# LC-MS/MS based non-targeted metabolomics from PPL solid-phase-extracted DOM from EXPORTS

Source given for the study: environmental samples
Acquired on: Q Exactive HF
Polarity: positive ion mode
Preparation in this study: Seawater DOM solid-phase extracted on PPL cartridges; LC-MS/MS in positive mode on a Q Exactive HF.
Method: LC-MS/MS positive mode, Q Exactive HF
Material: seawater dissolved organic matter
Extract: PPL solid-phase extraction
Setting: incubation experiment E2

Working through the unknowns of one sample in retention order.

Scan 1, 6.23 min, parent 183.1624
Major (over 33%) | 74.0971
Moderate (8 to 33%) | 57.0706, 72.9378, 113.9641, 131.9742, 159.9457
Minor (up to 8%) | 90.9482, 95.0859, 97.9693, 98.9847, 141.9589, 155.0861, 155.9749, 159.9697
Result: Low-mass fragments fit 74.0971 C4H12N+. Formula: undetermined. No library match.

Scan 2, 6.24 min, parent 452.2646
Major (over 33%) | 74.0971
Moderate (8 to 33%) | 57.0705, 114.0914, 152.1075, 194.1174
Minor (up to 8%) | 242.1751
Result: Low-mass fragments fit 152.1075 C9H14NO+, 114.0914 C6H12NO+, 74.0971 C4H12N+, 57.0705 C4H9+. Formula: undetermined. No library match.

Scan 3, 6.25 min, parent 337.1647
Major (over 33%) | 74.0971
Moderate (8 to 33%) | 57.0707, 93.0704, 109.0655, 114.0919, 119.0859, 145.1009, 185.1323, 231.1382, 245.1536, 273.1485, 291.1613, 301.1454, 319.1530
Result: Ion C18H25O6+, likely [M+H]+ of C18H24O6; structure open. Much of the strong signal is not assigned to this ion.

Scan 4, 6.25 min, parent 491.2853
Major (over 33%) | 74.0971, 89.0603 [C4H9O2+ from *CCOCCO], 121.0650 [C8H9O+ from *CCOc1ccccc1]
Moderate (8 to 33%) | 75.1005, 93.0705 [C7H9+], 114.0915, 133.0857 [C6H13O3+ from *CCOCCOCCO], 165.0907 [C10H13O2+ from *CCOCCOc1ccccc1]
Minor (up to 8%) | 81.0705 [C6H9+], 87.0447 [C4H7O2+], 119.0858 [C9H11+], 123.0807 [C8H11O+ from *CCOc1ccccc1], 135.0805 [C9H11O+], 147.0806 [C10H11O+]
Result: Likely OCCOCCOCCOCCOCCOCCOCCOCCOCCOc1ccccc1 (C24H42O10, [M+H]+).
Chance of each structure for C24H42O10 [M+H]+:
- OCCOCCOCCOCCOCCOCCOCCOCCOCCOc1ccccc1 0.73
- none of these 0.27

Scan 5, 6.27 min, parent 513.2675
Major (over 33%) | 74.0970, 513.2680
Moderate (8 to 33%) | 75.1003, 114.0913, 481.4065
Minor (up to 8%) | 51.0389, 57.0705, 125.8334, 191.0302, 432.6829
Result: Composition C24H42NaO10+; not identified further. Another ion of the same compound would help confirm this.

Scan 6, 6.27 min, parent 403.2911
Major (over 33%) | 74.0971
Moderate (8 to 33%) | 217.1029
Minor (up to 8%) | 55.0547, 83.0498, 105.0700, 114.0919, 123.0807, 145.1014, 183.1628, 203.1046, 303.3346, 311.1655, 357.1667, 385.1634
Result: Low-mass fragments fit 145.1014 C11H13+, 123.0807 C8H11O+, 114.0919 C6H12NO+, 105.0700 C8H9+, 83.0498 C5H7O+, 74.0971 C4H12N+, 55.0547 C4H7+. Formula: undetermined. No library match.

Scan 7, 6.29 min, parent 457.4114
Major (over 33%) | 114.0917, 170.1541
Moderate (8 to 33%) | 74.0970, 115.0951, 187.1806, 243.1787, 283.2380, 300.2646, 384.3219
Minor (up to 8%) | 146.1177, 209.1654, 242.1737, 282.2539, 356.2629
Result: Low-mass fragments fit 114.0917 C6H12NO+, 74.0970 C4H12N+. Formula: undetermined. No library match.

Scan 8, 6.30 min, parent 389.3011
Major (over 33%) | 74.0970 [C4H12N+], 114.0917 [C6H12NO+]
Moderate (8 to 33%) | 218.1859
Minor (up to 8%) | 95.0861 [C7H11+], 133.1013 [C10H13+], 157.1009 [C12H13+], 173.0961 [C12H13O+], 195.1164, 218.1594, 223.1472, 255.1394, 307.1720, 325.1801, 343.1929
Result: Tentative composition C20H41N2O5+.

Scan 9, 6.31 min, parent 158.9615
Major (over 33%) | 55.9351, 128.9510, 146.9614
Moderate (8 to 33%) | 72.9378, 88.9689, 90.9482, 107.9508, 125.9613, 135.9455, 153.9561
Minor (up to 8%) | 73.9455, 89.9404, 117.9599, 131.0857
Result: Reads as inorganic or metal-containing ion.

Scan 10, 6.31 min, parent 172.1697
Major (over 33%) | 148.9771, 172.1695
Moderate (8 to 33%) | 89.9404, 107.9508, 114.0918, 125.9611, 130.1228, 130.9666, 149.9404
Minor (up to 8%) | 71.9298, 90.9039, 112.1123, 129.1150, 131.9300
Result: Tentative composition C10H22NO+.

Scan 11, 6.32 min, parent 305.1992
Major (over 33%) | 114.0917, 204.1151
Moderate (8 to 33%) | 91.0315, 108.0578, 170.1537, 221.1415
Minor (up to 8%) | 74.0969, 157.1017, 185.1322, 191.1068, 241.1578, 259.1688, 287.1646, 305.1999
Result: Low-mass fragments fit 157.1017 C12H13+, 114.0917 C6H12NO+, 74.0969 C4H12N+. Formula: undetermined. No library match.

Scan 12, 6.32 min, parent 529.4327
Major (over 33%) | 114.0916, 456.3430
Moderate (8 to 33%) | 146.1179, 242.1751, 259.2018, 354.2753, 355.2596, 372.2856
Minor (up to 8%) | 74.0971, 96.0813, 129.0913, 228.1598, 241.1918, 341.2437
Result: Low-mass fragments fit 146.1179 C7H16NO2+, 129.0913 C7H13O2+, 114.0916 C6H12NO+, 74.0971 C4H12N+. Formula: undetermined. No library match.

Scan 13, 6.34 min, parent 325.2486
Major (over 33%) | 81.0705 [C6H9+], 93.0706 [C7H9+], 121.1014 [C9H13+], 133.1011 [C10H13+], 135.1172 [C10H15+], 145.1014 [C11H13+], 147.1168 [C11H15+], 161.0958 [C11H13O+], 171.1172 [C13H15+], 175.1119 [C12H15O+], 255.1743, 273.1846, 290.2118 [C18H28NO2+ (H2O + NH3 lost)], 291.1955
Result: Ion C18H33N2O3+, likely [M+H]+ of C18H32N2O3; structure open. This scan alone may not settle the call.

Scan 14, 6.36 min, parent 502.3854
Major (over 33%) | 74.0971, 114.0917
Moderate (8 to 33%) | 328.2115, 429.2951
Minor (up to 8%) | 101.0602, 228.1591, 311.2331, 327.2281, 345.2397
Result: Low-mass fragments fit 114.0917 C6H12NO+, 74.0971 C4H12N+. Ranked ion formulas (unconfirmed): C26H52N3O6+ (66% of fragment height). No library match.

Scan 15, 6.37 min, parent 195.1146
Major (over 33%) | 195.1150 [C8H20O3P+ (precursor)]
Moderate (8 to 33%) | 69.0705 [C5H9+], 125.0365 [C3H10O3P+ (C5H10 lost)], 139.0520 [C4H12O3P+ (C4H8 lost)]
Minor (up to 8%) | 55.0549 [C4H7+], 57.0706 [C4H9+], 119.0859, 121.0416, 135.0569, 135.1171, 137.0363 [C4H10O3P+ (C4H10 lost)], 151.0522 [C5H12O3P+ (C3H8 lost)], 153.0677 [C5H14O3P+ (C3H6 lost)], 177.1049
Result: [M+H]+ of C8H19O3P; a weak lead is Octylphosphonic acid, CCCCCCCCP(=O)(O)O or something close to it. Class: Organic phosphonic acids and derivatives.
Chance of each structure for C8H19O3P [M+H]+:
- Octylphosphonic acid, CCCCCCCCP(=O)(O)O 0.22
- none of these 0.78
